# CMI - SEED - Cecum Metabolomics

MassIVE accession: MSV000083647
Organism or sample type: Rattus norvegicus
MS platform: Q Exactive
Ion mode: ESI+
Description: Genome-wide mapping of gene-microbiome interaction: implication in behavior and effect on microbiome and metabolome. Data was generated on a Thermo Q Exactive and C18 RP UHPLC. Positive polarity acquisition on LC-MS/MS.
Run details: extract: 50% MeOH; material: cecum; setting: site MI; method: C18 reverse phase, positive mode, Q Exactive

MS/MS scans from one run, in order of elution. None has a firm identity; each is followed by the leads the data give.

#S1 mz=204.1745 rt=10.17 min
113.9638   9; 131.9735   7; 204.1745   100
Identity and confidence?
Ion formula C14H22N+; adduct and structure open. A better scan would help confirm this.

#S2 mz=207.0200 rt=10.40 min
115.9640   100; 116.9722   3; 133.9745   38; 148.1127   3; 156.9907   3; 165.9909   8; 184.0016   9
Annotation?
Likely inorganic or metal-containing ion. A better scan would help confirm this. Estimated probability 0.78.

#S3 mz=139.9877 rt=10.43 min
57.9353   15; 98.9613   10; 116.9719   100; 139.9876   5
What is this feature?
Likely inorganic or metal-containing ion. Estimated probability 0.80.

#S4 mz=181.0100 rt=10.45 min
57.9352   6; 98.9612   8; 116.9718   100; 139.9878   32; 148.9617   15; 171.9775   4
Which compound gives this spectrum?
Likely inorganic or metal-containing ion. Estimated probability 0.80.

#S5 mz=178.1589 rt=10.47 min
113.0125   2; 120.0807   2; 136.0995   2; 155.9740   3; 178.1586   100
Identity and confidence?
C12H20N+; most likely C12H19N as [M+H]+. No structure assigned.

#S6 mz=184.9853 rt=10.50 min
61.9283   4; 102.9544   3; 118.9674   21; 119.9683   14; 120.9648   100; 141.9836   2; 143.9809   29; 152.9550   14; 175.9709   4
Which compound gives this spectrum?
Likely inorganic or metal-containing ion. Estimated probability 0.80.

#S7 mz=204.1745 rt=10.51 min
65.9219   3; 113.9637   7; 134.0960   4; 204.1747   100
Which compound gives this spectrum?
Ion formula probably C14H22N+.

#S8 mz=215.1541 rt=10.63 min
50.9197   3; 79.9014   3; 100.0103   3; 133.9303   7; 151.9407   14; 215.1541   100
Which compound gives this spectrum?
Ion formula probably C14H19N2+. Another ion of the same compound would help confirm this.

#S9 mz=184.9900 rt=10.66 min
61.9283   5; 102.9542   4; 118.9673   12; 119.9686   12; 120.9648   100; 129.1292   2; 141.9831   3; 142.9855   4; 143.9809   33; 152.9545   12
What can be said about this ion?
Likely inorganic or metal-containing ion. Estimated probability 0.80.

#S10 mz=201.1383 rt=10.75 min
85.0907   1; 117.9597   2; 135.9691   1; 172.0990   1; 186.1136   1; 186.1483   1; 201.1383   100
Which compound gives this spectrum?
Ion formula probably C13H17N2+. A better scan would help confirm this.

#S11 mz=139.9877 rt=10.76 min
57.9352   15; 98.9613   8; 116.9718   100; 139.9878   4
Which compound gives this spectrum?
Likely inorganic or metal-containing ion. Estimated probability 0.80.

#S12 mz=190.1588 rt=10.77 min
50.0492   3; 148.1119   5 C10H14N+; 190.1588   100 precursor
Annotation?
Ion formula C13H20N+; adduct and structure open. A better scan would help confirm this. Estimated probability 0.98.
Ranked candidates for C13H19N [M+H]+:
  4% 3,3-dimethyl-6-propan-2-yl-1,2-dihydroindole, CC(C)c1ccc2c(c1)NCC2(C)C
  4% 2-methyl-8-propan-2-yl-1,2,3,4-tetrahydroquinoline, CC1CCc2cccc(C(C)C)c2N1
  3% 3,3-dimethyl-7-propan-2-yl-1,2-dihydroindole, CC(C)c1cccc2c1NCC2(C)C
  89% not listed

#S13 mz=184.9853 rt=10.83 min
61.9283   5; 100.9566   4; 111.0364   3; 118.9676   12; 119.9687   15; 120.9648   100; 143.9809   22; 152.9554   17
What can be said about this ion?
Likely inorganic or metal-containing ion. Estimated probability 0.80.

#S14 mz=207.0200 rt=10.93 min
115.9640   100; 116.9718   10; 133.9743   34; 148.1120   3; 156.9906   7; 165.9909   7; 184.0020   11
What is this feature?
Likely inorganic or metal-containing ion. A better scan would help confirm this. Estimated probability 0.78.

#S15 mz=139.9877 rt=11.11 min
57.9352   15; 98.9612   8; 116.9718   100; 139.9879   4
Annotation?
Likely inorganic or metal-containing ion. Estimated probability 0.80.

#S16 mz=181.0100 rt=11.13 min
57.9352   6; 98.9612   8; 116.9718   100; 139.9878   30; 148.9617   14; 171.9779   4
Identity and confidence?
Likely inorganic or metal-containing ion. Estimated probability 0.80.
